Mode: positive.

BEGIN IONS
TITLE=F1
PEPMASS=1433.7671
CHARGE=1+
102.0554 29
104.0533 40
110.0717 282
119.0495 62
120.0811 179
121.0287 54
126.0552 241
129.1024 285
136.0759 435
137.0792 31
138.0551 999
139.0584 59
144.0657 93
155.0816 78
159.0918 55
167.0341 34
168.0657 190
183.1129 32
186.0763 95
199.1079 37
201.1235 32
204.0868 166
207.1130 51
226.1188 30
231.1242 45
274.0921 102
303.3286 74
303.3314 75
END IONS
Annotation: Fragments with one fitting formula: 168.0657 C8H10NO3+, 159.0918 C10H11N2+, 144.0657 C6H10NO3+, 138.0551 C7H8NO2+, 136.0759 C8H10NO+, 129.1024 C6H13N2O+, 126.0552 C6H8NO2+, 120.0811 C8H10N+, 110.0717 C5H8N3+. Possible markers: 136.0759 (tyrosine immonium), 120.0811 (phenylalanine immonium), 110.0717 (histidine immonium). Elutes at 26.5 min.

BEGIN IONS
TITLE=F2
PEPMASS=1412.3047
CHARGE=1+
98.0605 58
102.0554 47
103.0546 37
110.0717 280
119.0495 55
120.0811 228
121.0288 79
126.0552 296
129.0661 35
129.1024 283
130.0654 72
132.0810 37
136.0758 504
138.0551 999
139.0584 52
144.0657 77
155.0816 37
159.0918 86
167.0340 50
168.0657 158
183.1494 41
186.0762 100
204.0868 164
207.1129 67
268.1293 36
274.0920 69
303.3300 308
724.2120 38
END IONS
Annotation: Fragments with one fitting formula: 159.0918 C10H11N2+, 144.0657 C6H10NO3+, 138.0551 C7H8NO2+, 136.0758 C8H10NO+, 130.0654 C9H8N+, 129.1024 C6H13N2O+, 126.0552 C6H8NO2+, 120.0811 C8H10N+, 110.0717 C5H8N3+, 98.0605 C5H8NO+. Possible markers: 136.0758 (tyrosine immonium), 120.0811 (phenylalanine immonium), 110.0717 (histidine immonium). Elutes at 26.5 min.

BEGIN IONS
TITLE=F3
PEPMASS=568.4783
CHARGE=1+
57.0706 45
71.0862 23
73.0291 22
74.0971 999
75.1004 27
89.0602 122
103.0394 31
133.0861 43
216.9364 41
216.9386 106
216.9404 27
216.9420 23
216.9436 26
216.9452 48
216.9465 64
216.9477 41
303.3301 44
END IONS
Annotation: Ion formula C30H66NO8+; adduct and structure open. A better scan would help confirm this. Elutes at 34.2 min.
Peak formulas, by exact mass: 57.0706: C4H9+

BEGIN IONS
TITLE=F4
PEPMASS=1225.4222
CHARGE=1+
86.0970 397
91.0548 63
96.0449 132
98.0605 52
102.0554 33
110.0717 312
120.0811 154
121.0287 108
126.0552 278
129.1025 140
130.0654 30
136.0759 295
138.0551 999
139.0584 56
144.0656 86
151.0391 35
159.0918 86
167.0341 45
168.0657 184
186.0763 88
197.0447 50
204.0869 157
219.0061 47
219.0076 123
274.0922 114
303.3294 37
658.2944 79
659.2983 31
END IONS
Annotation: Fragments with one fitting formula: 168.0657 C8H10NO3+, 159.0918 C10H11N2+, 144.0656 C6H10NO3+, 138.0551 C7H8NO2+, 136.0759 C8H10NO+, 129.1025 C6H13N2O+, 126.0552 C6H8NO2+, 120.0811 C8H10N+, 110.0717 C5H8N3+, 98.0605 C5H8NO+, 96.0449 C5H6NO+, 91.0548 C7H7+, 86.0970 C5H12N+. Possible markers: 136.0759 (tyrosine immonium), 120.0811 (phenylalanine immonium), 110.0717 (histidine immonium). Elutes at 28.4 min.

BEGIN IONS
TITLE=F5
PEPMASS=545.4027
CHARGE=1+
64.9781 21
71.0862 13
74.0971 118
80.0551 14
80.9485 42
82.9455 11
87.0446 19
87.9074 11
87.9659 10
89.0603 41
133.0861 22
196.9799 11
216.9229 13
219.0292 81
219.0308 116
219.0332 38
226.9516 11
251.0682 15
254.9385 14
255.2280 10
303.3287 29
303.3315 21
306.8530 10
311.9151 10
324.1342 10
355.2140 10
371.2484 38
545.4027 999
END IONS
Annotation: Fragments with one fitting formula: 133.0861 C6H13O3+, 89.0603 C4H9O2+, 87.0446 C4H7O2+, 74.0971 C4H12N+, 71.0862 C5H11+. Possible markers: 133.0861 (polyethylene glycol unit), 89.0603 (polyethylene glycol unit). Elutes at 30.7 min.

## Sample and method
Source: Vipera
Mass spectrometer: Q Exactive HF
Study design: Top-down proteomics of venoms from twelve Turkish viper species. Each venom was analysed native and after reduction with TCEP to characterise venom proteoforms including disulfide-bonded ones.
Preparation in this study: Venom samples analysed native or reduced with TCEP; top-down LC-MS/MS on Q Exactive HF.
This injection: treatment: native (not reduced); material: venom
Project: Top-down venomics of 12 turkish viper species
